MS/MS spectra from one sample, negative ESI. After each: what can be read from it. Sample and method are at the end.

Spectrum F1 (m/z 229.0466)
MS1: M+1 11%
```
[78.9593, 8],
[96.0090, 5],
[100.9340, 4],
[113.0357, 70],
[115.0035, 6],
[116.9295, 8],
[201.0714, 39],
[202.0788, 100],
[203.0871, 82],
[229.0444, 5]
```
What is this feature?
C8H9N2O6-; most likely C8H10N2O6 as [M-H]-. No structure assigned. Much of the strong signal is not assigned to this ion. Observed at 373 s. Energy setting: 40.

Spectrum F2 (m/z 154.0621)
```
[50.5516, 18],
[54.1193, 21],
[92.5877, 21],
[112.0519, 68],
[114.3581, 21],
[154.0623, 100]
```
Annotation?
Ion formula probably C6H8N3O2-. This scan alone may not settle the call. Observed at 374 s. Energy setting: 30.

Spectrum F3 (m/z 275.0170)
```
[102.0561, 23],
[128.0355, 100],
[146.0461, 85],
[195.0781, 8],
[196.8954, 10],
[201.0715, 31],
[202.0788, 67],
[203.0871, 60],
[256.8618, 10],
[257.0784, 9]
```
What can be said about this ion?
C6H12O10P-; most likely C6H13O10P as [M-H]-. No structure assigned. Much of the strong signal is not assigned to this ion. The spectrum may be mixed. Observed at 375 s. Energy setting: 30.

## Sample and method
MS platform: Thermo Orbitrap Exploris 120
Run type: pooled QC
Sample: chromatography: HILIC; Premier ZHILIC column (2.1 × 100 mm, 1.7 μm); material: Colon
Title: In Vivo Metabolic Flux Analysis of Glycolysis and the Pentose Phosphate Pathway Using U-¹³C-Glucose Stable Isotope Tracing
